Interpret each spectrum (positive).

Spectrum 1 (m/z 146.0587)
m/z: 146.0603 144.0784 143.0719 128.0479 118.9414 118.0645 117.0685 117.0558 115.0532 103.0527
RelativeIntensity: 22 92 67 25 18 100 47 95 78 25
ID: Composition C9H8NO+; not identified further. May be an in-source fragment. Retention 99 s.

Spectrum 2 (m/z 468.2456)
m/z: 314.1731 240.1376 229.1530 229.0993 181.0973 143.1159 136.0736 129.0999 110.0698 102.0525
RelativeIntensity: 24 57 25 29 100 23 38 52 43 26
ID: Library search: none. Candidate ion formulas, none certain: C26H34N3O5+ 0.12. Fragments with one fitting formula: 102.0525 C4H8NO2+. Retention 208 s.

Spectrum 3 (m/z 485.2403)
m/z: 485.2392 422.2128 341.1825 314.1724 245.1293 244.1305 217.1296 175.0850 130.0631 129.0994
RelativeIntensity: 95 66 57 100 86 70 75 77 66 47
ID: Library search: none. Formula: undetermined. Retention 225 s.

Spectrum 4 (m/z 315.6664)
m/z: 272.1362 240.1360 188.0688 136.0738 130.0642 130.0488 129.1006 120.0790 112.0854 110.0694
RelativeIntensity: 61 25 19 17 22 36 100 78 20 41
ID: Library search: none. Formula: undetermined. Retention 238 s.

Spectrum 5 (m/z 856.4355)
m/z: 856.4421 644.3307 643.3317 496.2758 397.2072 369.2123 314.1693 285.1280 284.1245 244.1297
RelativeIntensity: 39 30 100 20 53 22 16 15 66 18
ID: Ion C37H62N9O14+, likely [M+H]+ of C37H61N9O14; structure open. Class: Carboxylic acids and derivatives. Retention 265 s.
Candidates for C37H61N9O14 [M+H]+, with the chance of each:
- CCC(C)C(NC(=O)C(CCC(=O)O)NC(=O)CNC(=O)C1CCCN1C(=O)C(NC(=O)C(N)CC(N)=O)C(C)C)C(=O)NC(C(=O)NC(CCC(=O)O)C(=O)O)C(C)C (in silico) (0.07)
- CC(C)CC(NC(=O)C(CCC(=O)O)NC(=O)CNC(=O)C1CCCN1C(=O)C(NC(=O)C(N)CC(N)=O)C(C)C)C(=O)NC(C(=O)NC(CCC(=O)O)C(=O)O)C(C)C (in silico) (0.04)
- not listed (0.89)

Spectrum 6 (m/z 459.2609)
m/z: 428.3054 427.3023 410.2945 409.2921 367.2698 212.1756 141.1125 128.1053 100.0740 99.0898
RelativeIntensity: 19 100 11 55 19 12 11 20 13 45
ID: Ion formula probably C24H35N4O5+. This scan alone may not settle the call. Some main peaks are unassigned, so the spectrum may be mixed. Retention 290 s.

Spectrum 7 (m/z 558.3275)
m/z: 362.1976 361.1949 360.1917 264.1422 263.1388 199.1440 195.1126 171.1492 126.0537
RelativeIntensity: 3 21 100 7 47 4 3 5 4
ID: Likely CC(C)C(N)C(=O)NC(C(=O)N1CCCC1C(=O)N1CCCC1C(=O)NC(Cc1ccccc1)C(=O)O)C(C)C or a close isomer (C29H43N5O6, [M+H]+). Retention 309 s.
Peaks:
- m/z 360.1917 C19H26N3O4+
- m/z 171.1492 C9H19N2O+
Candidates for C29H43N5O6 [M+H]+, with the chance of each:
- CC(C)C(N)C(=O)NC(C(=O)N1CCCC1C(=O)N1CCCC1C(=O)NC(Cc1ccccc1)C(=O)O)C(C)C (0.79)
- not listed (0.21)

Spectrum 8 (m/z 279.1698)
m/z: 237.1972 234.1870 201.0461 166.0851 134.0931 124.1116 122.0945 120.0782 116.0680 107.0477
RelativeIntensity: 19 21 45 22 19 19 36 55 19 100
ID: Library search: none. Formula: undetermined. Fragments with one fitting formula: 124.1116 C8H14N+, 116.0680 C5H10NO2+. Retention 346 s.

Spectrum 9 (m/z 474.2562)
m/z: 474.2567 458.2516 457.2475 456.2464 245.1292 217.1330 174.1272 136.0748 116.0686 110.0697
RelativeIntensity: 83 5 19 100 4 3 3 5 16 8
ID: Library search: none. Candidate ion formulas, none certain: C25H36N3O6+ 0.39; C23H37N3NaO6+ 0.12. Neutral losses: H2O to 456.2464. Fragments with one fitting formula: 116.0686 C5H10NO2+. Retention 347 s.

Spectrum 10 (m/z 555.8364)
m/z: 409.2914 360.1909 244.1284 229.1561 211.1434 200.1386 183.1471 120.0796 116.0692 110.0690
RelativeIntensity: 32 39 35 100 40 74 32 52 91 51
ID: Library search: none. Formula: undetermined. Fragments with one fitting formula: 116.0692 C5H10NO2+. Retention 377 s.

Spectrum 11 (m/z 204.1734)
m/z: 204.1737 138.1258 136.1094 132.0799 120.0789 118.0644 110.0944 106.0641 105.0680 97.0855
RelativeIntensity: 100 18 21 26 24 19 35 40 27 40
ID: Ion formula probably C14H22N+. Retention 379 s.
Peaks:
- m/z 204.1737 C14H22N+ (precursor)
- m/z 138.1258 C9H16N+
- m/z 136.1094 C9H14N+
- m/z 132.0799 C9H10N+
- m/z 120.0789 C8H10N+
- m/z 118.0644 C8H8N+
- m/z 110.0944 C7H12N+
- m/z 106.0641 C7H8N+
- m/z 105.0680 C8H9+

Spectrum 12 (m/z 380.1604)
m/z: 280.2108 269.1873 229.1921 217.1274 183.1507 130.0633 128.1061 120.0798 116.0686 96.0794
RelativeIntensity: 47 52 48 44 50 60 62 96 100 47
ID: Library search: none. Formula: undetermined. Fragments with one fitting formula: 116.0686 C5H10NO2+. Retention 388 s.

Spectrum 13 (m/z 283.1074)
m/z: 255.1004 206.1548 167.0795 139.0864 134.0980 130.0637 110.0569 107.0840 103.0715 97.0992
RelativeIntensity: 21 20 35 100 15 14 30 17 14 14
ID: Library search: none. Formula: undetermined. Fragments with one fitting formula: 97.0992 C7H13+. Retention 389 s.

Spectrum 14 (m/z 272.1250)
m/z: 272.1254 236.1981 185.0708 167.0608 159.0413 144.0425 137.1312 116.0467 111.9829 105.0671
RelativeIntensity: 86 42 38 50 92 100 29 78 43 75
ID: Ion formula probably C14H19NNaO3+. Another ion of the same compound would help confirm this. Retention 395 s.

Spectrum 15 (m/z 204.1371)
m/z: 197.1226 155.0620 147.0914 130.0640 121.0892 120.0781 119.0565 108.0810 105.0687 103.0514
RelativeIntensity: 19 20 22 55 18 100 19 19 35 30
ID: Ion C13H18NO+, likely [M+H]+ of C13H17NO; structure open. Retention 396 s.
Peaks:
- m/z 130.0640 C9H8N+
- m/z 120.0781 C8H10N+
- m/z 108.0810 C7H10N+
- m/z 105.0687 C8H9+
- m/z 103.0514 C8H7+

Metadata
Sample origin: Xenorhabdus
Acquired on: impact
Preparation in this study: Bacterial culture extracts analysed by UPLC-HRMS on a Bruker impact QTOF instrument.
Study: Xenorhabdus Photorhabdus GoetheUni
Tags: Xenorhabdus, Photorhabus
